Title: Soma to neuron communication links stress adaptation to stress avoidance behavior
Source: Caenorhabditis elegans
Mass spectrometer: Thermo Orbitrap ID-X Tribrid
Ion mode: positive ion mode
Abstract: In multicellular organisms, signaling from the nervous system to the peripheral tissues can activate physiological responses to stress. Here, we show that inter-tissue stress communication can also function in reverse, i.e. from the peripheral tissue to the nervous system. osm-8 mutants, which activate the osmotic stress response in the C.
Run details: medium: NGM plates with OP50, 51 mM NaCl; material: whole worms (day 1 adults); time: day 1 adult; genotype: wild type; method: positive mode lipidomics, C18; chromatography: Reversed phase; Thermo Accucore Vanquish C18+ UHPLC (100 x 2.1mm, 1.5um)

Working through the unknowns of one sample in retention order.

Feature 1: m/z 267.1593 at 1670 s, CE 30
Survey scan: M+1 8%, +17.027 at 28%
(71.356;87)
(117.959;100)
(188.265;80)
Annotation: Tentative composition C15H23O4+. A better scan would help confirm this. Some main peaks are unassigned, so the spectrum may be mixed.

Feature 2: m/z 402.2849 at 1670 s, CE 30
(50.871;27)
(64.872;29)
(88.112;100) C5H14N+
(123.081;34) C8H11O+
(201.626;28)
Annotation: Tentative composition C21H40NO6+. Confidence 0.67. The spectrum may be mixed.

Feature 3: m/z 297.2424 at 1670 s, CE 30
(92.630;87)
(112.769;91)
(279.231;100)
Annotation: Tentative composition C18H33O3+. A better scan would help confirm this. Some main peaks are unassigned, so the spectrum may be mixed. The spectrum may be mixed.

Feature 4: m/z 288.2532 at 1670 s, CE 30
(88.075;38) C4H10NO+
(106.086;100) C4H12NO2+ loss of C12H22O
(288.257;21)
Annotation: [M+H]+ of C16H33NO3; probably Lauryl diethanolamide, CCCCCCCCCCCC(=O)N(CCO)CCO or a near isomer. Confidence 0.71. The spectrum may be mixed.
Structure candidates for C16H33NO3 [M+H]+, most likely first: Lauryl diethanolamide, CCCCCCCCCCCC(=O)N(CCO)CCO (0.39) | not listed (0.61)

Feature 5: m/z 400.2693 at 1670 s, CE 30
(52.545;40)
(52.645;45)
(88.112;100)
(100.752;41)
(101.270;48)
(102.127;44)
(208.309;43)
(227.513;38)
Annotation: Tentative composition C21H38NO6+. A better scan would help confirm this. Some main peaks are unassigned, so the spectrum may be mixed. The spectrum may be mixed.

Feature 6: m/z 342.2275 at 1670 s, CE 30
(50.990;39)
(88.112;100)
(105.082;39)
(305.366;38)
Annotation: Tentative composition C18H32NO5+. This ion alone may not settle the call. Some main peaks are unassigned, so the spectrum may be mixed. The spectrum may be mixed.

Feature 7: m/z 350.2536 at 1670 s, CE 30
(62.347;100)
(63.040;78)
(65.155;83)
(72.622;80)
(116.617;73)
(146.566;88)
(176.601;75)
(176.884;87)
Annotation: Tentative composition C17H36NO6+. A better scan would help confirm this. Some main peaks are unassigned, so the spectrum may be mixed. The spectrum may be mixed.

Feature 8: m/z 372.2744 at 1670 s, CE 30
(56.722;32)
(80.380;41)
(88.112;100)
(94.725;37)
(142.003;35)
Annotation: The ion is C20H38NO5+. A better scan would help confirm this. Some main peaks are unassigned, so the spectrum may be mixed. The spectrum may be mixed.
